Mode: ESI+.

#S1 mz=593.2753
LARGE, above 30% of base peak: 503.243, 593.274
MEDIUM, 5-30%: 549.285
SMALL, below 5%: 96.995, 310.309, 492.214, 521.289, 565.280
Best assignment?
C35H37N4O5+; most likely C35H36N4O5 as [M+H]+. No structure assigned. Class: Tetrapyrroles and derivatives. Estimated probability 0.74. Eluted at 17.6 min.
Possible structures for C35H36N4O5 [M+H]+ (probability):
C=CC1=C(C)c2cc3[nH]c(c4c5[nH]c(cc6nc(cc1n2)C(C)=C6CC)c(C)c5C(=O)OC4=O)C(CCC(=O)OCC)C3C, p=0.50
none of these, p=0.50
Annotated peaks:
503.243 C32H31N4O2+
549.285 C34H37N4O3+
565.280 C34H37N4O4+
593.274 C35H37N4O5+ (precursor)

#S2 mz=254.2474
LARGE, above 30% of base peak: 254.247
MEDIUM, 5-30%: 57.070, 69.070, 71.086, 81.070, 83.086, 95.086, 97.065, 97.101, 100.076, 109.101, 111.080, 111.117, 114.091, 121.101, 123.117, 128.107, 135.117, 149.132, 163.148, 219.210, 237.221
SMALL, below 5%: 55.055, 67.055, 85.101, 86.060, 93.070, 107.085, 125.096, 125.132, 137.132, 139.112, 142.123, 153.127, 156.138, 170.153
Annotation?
C16H32NO+; most likely C16H31NO as [M+H]+. No structure assigned. Class: Fatty Acyls. Estimated probability 0.75. Eluted at 17.6 min.
Annotated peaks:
55.055 C4H7+
57.070 C4H9+
67.055 C5H7+
69.070 C5H9+
71.086 C5H11+
81.070 C6H9+
83.086 C6H11+
85.101 C6H13+
86.060 C4H8NO+
93.070 C7H9+
95.086 C7H11+
97.065 C6H9O+
97.101 C7H13+
100.076 C5H10NO+
107.085 C8H11+
109.101 C8H13+
111.080 C7H11O+
111.117 C8H15+
114.091 C6H12NO+
121.101 C9H13+
123.117 C9H15+
125.096 C8H13O+
125.132 C9H17+
128.107 C7H14NO+
135.117 C10H15+
137.132 C10H17+
139.112 C9H15O+
142.123 C8H16NO+
153.127 C10H17O+
156.138 C9H18NO+
170.153 C10H20NO+
219.210 C16H27+
237.221 C16H29O+
254.247 C16H32NO+ (precursor)

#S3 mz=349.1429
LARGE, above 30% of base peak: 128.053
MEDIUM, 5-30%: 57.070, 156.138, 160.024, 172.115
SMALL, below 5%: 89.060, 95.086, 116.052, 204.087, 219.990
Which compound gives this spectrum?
By mass alone: 156.138 C9H18NO+. Tentative formulas, best first: C14H25N2O6S+ (score 0.09, explains 75%). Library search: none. Eluted at 17.4 min.

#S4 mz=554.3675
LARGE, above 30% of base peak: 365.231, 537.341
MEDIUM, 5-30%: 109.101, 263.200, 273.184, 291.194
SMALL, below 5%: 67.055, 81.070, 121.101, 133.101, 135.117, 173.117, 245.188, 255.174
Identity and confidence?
Best ion formula, uncertain: C30H52NO8+. Estimated probability 0.60. Eluted at 17.4 min.
Annotated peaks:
67.055 C5H7+
109.101 C8H13+
263.200 C17H27O2+
365.231 C21H33O5+
537.341 C30H49O8+

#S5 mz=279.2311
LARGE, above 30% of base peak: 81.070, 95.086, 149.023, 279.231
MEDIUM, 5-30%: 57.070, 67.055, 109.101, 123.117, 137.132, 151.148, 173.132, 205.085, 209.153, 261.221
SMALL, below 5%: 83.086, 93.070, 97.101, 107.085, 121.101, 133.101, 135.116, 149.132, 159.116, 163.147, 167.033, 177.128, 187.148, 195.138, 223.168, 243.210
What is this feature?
Composition C18H31O2+; not identified further. Class: Fatty Acyls. Estimated probability 1.00. Eluted at 17.5 min.
Annotated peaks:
57.070 C4H9+
67.055 C5H7+
81.070 C6H9+
95.086 C7H11+
109.101 C8H13+
121.101 C9H13+
123.117 C9H15+
135.116 C10H15+
137.132 C10H17+
151.148 C11H19+
209.153 C13H21O2+
223.168 C14H23O2+
261.221 C18H29O+
279.231 C18H31O2+ (precursor)

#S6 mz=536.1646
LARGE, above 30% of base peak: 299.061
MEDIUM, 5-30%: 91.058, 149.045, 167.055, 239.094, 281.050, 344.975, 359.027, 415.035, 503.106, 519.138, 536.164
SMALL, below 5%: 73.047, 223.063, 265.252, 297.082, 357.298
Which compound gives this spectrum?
Reads as siloxane background ion. Estimated probability 0.95. Eluted at 17.5 min.

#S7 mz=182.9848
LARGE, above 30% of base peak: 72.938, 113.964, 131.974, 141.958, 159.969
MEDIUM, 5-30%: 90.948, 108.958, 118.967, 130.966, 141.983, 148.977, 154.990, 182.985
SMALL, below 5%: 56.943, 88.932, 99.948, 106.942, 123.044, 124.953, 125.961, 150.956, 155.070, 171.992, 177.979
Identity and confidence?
Reads as inorganic or metal-containing ion. Estimated probability 0.80. Eluted at 17.4 min.

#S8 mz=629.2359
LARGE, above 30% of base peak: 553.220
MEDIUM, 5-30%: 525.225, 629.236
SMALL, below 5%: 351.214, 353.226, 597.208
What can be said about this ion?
Best ion formula, uncertain: C35H34N4NaO6+. Another ion of the same compound would help confirm this. Estimated probability 0.69. Eluted at 17.6 min.
Annotated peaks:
553.220 C33H30N4NaO3+
597.208 C34H30N4NaO5+
629.236 C35H34N4NaO6+ (precursor)

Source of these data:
Source: Solanum cladotrichum
MS platform: Q Exactive Plus
Preparation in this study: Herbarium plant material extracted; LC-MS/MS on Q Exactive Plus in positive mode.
Method: positive mode, Q Exactive Plus
Material: herbarium plant specimen
Project: RFA Herbarium Solanum samples 2018
